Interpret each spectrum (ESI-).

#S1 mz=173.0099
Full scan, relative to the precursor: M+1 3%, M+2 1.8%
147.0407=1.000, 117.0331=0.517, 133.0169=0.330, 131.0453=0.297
Ion formula probably C6H5O6-. A better scan would help confirm this. Some main peaks are unassigned, so the spectrum may be mixed. RT = 0.3 min Energy setting: 20.

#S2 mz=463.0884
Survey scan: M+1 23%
300.0284=1.000 = C15H8O7-•, 301.0330=0.372, 271.0171=0.260, 255.0327=0.198
301.0113=0.185, 185.0166=0.101, 463.0858=0.087 = C21H19O12- (precursor), 121.0271=0.076
245.2182=0.070, 241.0190=0.065 = C6H9O10-, 245.0598=0.063 = C17H9O2-, 243.0262=0.060
226.0330=0.058, 299.0077=0.056, 302.0347=0.054, 243.0469=0.052
180.0086=0.050, 272.0245=0.049, 150.9999=0.048, 295.0118=0.046
199.0454=0.043 = C5H11O8-, 313.1516=0.041, 245.1460=0.036, 163.0002=0.030
183.0428=0.030, 182.0376=0.027, 283.0277=0.024, 101.0170=0.022
Tentatively Hyperoside, O=c1c(OC2OC(CO)C(O)C(O)C2O)c(-c2ccc(O)c(O)c2)oc2cc(O)cc(O)c12 or a related isomer (C21H20O12, [M-H]-). Class: Flavonoids. RT = 0.3 min Energy setting: 20.
Candidates for C21H20O12 [M-H]-, with the chance of each: Hyperoside, O=c1c(OC2OC(CO)C(O)C(O)C2O)c(-c2ccc(O)c(O)c2)oc2cc(O)cc(O)c12 17%; O=c1c(OC2C(O)OC(CO)C(O)C2O)c(-c2ccc(O)c(O)c2)oc2cc(O)cc(O)c12 8%; Isoquercetrin, O=c1c(OCC2OC(O)C(O)C(O)C2O)c(-c2ccc(O)c(O)c2)oc2cc(O)cc(O)c12 3%; O=c1c(OC2C(O)C(O)OC(CO)C2O)c(-c2ccc(O)c(O)c2)oc2cc(O)cc(O)c12 3%; something else 69%

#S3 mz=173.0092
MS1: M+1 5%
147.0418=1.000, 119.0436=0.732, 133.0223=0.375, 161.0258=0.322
Ion formula probably C6H5O6-. Some main peaks are unassigned, so the spectrum may be mixed. RT = 0.3 min Energy setting: 20.

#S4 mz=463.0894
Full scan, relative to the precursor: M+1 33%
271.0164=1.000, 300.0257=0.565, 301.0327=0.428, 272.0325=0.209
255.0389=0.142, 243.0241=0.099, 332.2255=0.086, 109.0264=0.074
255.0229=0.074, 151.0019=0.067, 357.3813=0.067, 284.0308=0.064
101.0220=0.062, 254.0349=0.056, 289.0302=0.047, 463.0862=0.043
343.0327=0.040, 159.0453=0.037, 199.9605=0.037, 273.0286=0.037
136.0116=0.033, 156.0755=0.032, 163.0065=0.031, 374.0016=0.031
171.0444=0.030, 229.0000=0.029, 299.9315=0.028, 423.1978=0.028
Ion formula C21H19O12-; adduct and structure open. RT = 0.3 min Energy setting: 20.

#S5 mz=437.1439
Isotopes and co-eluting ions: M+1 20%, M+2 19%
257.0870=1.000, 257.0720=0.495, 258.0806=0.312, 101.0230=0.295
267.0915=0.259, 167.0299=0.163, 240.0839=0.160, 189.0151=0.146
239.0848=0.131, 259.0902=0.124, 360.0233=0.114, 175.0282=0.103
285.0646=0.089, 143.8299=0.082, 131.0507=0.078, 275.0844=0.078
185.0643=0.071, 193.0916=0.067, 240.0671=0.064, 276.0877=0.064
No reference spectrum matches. Ranked ion formulas (unconfirmed): C15H26N4O9P-, score 0.16. RT = 0.3 min Energy setting: 20.

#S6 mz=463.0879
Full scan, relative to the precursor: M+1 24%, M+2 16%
300.0269=1.000 = C15H8O7-•, 271.0241=0.245, 297.0363=0.205, 255.0246=0.200
301.0396=0.157, 272.0241=0.138, 135.0461=0.107 = C8H7O2-, 178.9982=0.053
301.0173=0.041, 300.0786=0.041, 300.1418=0.039, 150.9972=0.039
215.0365=0.038, 299.0174=0.037, 463.0935=0.033, 211.0497=0.032
243.0215=0.031, 243.0370=0.031, 336.1076=0.026, 271.9987=0.025
302.0246=0.025, 418.0253=0.021
Tentatively Hyperoside, O=c1c(OC2OC(CO)C(O)C(O)C2O)c(-c2ccc(O)c(O)c2)oc2cc(O)cc(O)c12 or a related isomer (C21H20O12, [M-H]-). RT = 0.3 min Energy setting: 20.
Candidates for C21H20O12 [M-H]-, with the chance of each: Hyperoside, O=c1c(OC2OC(CO)C(O)C(O)C2O)c(-c2ccc(O)c(O)c2)oc2cc(O)cc(O)c12 38%; Isoquercetrin, O=c1c(OCC2OC(O)C(O)C(O)C2O)c(-c2ccc(O)c(O)c2)oc2cc(O)cc(O)c12 4%; O=c1c(OC2C(O)OC(CO)C(O)C2O)c(-c2ccc(O)c(O)c2)oc2cc(O)cc(O)c12 3%; something else 55%

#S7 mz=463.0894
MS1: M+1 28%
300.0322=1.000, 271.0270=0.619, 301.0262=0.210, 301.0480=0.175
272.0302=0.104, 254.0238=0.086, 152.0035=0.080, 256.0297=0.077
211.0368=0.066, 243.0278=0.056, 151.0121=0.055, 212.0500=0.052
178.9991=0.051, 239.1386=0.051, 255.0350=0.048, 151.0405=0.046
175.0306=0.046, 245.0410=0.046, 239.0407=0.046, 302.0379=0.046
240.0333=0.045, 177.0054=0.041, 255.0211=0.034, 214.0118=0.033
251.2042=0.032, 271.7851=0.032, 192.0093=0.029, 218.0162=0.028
Ion formula C21H19O12-; adduct and structure open. A better scan would help confirm this. RT = 0.4 min Energy setting: 20.

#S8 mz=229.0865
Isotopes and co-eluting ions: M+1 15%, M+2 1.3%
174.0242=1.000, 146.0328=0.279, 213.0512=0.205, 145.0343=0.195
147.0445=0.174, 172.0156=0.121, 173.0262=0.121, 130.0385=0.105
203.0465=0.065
Ion formula C14H13O3-; adduct and structure open. Some main peaks are unassigned, so the spectrum may be mixed. RT = 0.4 min Energy setting: 20.

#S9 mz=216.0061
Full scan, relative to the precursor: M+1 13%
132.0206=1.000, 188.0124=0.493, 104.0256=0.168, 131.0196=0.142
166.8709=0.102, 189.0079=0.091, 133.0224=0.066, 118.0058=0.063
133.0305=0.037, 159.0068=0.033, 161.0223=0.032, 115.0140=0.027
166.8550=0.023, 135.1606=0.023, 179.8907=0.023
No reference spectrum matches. Ranked ion formulas (unconfirmed): C8H7ClNO4-, score 0.20. RT = 0.5 min Energy setting: 20.

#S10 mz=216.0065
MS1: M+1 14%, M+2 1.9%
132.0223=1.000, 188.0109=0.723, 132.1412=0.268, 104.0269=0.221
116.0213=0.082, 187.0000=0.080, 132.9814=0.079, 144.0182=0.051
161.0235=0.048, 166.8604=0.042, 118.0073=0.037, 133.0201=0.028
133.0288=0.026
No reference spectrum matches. Ranked ion formulas (unconfirmed): C7H7NO5P-, score 0.96. If right, neutral C7H8NO5P, [M-H]-. Mass differences fit CO to 188.0109. RT = 0.5 min Energy setting: 20.

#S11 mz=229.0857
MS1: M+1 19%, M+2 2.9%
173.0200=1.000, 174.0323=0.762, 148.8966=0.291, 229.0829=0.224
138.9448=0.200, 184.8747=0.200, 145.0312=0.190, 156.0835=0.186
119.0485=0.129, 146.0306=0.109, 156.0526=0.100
Ion formula probably C14H13O3-. Some main peaks are unassigned, so the spectrum may be mixed. RT = 0.5 min Energy setting: 20.

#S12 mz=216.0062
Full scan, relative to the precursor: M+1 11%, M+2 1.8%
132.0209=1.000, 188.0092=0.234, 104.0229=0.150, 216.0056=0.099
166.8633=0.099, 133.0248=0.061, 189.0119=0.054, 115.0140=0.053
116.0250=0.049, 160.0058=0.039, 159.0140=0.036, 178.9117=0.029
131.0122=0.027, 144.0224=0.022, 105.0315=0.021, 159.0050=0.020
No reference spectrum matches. Ranked ion formulas (unconfirmed): C7H7NO5P-, score 0.70. If right, neutral C7H8NO5P, [M-H]-. RT = 0.5 min Energy setting: 20.

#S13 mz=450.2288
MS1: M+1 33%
135.0455=1.000 = C8H7O2-, 182.9598=0.168, 222.1545=0.151, 300.9384=0.119
160.0463=0.110, 296.7661=0.110, 209.0722=0.105, 218.0838=0.105
422.0038=0.089, 289.0836=0.084, 199.0799=0.079, 293.9755=0.072
403.1717=0.070, 433.1987=0.070 = C27H29O5- loss of NH3, 159.0498=0.063, 409.2355=0.063
161.0281=0.058, 170.8822=0.058, 314.1453=0.056, 327.1302=0.056
190.0486=0.054, 328.1683=0.049, 135.1403=0.047, 147.0481=0.047
161.0604=0.047 = C10H9O2-, 210.8644=0.047, 408.1946=0.044, 109.0298=0.042 = C6H5O2-
Ion formula probably C27H32NO5-. RT = 0.5 min Energy setting: 20.
Candidates for C26H31NO3 [M+HCOO]-, with the chance of each: CC(C=CC1=C(C)C(=O)CCC1(C)C)=CC=CC(C)=CC(=O)Nc1ccc(O)cc1 10%; something else 90%

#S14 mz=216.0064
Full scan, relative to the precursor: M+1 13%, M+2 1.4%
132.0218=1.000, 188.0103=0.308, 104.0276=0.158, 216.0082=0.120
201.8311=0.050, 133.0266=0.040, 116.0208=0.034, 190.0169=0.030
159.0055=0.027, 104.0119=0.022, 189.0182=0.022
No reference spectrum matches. Ranked ion formulas (unconfirmed): C7H7NO5P-, score 0.96. If right, neutral C7H8NO5P, [M-H]-. Mass differences fit CO to 188.0103. RT = 0.5 min Energy setting: 20.

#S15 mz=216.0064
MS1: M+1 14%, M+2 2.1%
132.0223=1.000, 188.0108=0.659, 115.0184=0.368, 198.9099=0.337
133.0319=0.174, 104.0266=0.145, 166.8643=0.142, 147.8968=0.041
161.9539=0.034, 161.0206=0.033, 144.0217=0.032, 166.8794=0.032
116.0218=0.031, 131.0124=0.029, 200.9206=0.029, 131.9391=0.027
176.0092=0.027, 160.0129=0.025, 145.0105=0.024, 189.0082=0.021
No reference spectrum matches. Ranked ion formulas (unconfirmed): C7H7NO5P-, score 0.73; C8H7ClNO4-, score 0.27. If right, neutral C7H8NO5P, [M-H]-. Mass differences fit CO to 188.0108. RT = 0.6 min Energy setting: 20.

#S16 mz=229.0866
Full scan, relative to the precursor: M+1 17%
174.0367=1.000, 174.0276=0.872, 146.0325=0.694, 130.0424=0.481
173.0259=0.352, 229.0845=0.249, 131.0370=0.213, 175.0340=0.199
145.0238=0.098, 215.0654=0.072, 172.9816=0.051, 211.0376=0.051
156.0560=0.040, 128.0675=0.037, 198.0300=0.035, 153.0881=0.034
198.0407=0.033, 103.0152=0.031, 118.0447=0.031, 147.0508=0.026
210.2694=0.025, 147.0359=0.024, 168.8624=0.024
Ion formula C14H13O3-; adduct and structure open. Some main peaks are unassigned, so the spectrum may be mixed. RT = 0.6 min Energy setting: 20.

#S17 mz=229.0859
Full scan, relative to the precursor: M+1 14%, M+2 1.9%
174.0318=1.000 = C10H6O3-•, 156.0524=0.258, 175.0332=0.136, 173.0243=0.129
147.0361=0.127, 146.0428=0.119, 136.9405=0.109, 116.0196=0.073
211.0499=0.061, 130.0413=0.056, 178.0485=0.054, 115.0159=0.051
173.0084=0.049, 118.0380=0.046
Tentatively Demethylsuberosin, CC(C)=CCc1cc2ccc(=O)oc2cc1O or a related isomer (C14H14O3, [M-H]-). Class: Coumarins and derivatives. RT = 0.7 min Energy setting: 20.
Candidates for C14H14O3 [M-H]-, with the chance of each: Demethylsuberosin, CC(C)=CCc1cc2ccc(=O)oc2cc1O 17%; 6-hydroxy-8-(3-methylbut-2-enyl)chromen-2-one, CC(C)=CCc1cc(O)cc2ccc(=O)oc12 6%; something else 77%

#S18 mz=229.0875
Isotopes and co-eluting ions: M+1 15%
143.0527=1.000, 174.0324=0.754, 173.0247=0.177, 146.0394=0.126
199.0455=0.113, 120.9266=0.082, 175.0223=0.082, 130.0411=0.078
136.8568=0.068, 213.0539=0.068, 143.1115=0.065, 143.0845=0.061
Ion formula C14H13O3-; adduct and structure open. Some main peaks are unassigned, so the spectrum may be mixed. RT = 0.7 min Energy setting: 20.

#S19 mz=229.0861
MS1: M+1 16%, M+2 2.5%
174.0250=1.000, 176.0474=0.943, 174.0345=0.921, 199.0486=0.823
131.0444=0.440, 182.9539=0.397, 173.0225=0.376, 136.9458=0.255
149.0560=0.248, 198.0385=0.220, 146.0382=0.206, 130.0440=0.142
Ion formula C14H13O3-; adduct and structure open. A better scan would help confirm this. Some main peaks are unassigned, so the spectrum may be mixed. RT = 0.7 min Energy setting: 20.

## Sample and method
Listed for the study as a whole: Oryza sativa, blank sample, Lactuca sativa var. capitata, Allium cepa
Acquired on: Waters Xevo G2 Q-Tof
This injection: organism: Glehnia littoralis; tissue: flower bud, flower
Dataset: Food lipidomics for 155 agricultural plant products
